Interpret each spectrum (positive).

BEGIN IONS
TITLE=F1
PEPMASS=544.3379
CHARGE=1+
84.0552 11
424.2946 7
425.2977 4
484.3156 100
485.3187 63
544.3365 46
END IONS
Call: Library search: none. No formula scored well. Mass differences fit C2H4O2 to 484.3156. Small ions: 84.0552 C3H6N3+. Eluted at 8.0 min.

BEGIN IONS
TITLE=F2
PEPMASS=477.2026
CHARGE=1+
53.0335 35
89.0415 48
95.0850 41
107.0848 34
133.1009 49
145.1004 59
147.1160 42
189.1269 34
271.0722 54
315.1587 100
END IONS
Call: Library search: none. Formula candidates: C25H34O7P+, score 0.30. Small ions: 147.1160 C11H15+, 145.1004 C11H13+, 133.1009 C10H13+, 107.0848 C8H11+, 95.0850 C7H11+. Eluted at 8.0 min.

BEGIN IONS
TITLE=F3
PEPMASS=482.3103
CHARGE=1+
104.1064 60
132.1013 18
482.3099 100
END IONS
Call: Tentatively CCC=CCC=CCC=CCC=CCCC(=O)OCC(O)COC(OCC[N+](C)(C)C)C(=O)[O-] or a related isomer (C26H43NO7, [M+H]+). Estimated probability 0.51. Eluted at 8.1 min.
Peak assignments: 104.1064: C5H14NO+; 132.1013: C6H14NO2+; 482.3099: C26H44NO7+ (precursor)

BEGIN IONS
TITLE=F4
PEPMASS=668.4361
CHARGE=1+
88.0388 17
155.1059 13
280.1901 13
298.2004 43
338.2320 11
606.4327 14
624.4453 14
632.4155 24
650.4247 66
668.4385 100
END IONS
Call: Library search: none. No formula scored well. Mass differences fit H2O to 650.4247, CO2 to 624.4453. Small ions: 155.1059 C9H15O2+, 88.0388 C3H6NO2+. Eluted at 8.1 min.

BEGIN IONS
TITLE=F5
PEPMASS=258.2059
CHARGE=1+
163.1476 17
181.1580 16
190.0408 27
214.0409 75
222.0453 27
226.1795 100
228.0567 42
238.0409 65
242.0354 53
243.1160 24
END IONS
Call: Composition C14H28NO3+; not identified further. This scan alone may not settle the call. Eluted at 8.1 min.

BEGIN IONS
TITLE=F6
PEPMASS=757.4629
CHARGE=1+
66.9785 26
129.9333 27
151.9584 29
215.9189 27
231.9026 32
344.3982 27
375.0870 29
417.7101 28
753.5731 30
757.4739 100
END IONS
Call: Tentative composition C42H65N2O10+. This scan alone may not settle the call. Much of the strong signal is not assigned to this ion. Eluted at 8.2 min.

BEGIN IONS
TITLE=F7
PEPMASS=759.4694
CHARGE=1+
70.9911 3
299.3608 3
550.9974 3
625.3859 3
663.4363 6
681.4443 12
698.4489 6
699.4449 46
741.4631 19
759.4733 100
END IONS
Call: Tentative composition C42H65N2O10+. What was isolated is the M+2 isotope of that ion. Estimated probability 0.63. Eluted at 8.2 min.

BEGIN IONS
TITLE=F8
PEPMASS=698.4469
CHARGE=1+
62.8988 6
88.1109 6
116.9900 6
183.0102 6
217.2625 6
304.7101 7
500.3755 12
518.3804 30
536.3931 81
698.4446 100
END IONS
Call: Tentative composition C37H64NO11+. Estimated probability 0.64. Eluted at 8.3 min.
Peak assignments: 88.1109: C5H14N+; 518.3804: C31H52NO5+ (C6H12O6 lost); 536.3931: C31H54NO6+ (C6H10O5 lost); 698.4446: C37H64NO11+ (precursor)

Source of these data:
Source given for the study: environmental samples
Instrument: LTQ Orbitrap Elite
Sample: extract: PPL solid-phase extraction; material: seawater dissolved organic matter; method: positive mode DDA LC-MS/MS, LTQ Orbitrap Elite; setting: coastal pier, diel sampling
Project: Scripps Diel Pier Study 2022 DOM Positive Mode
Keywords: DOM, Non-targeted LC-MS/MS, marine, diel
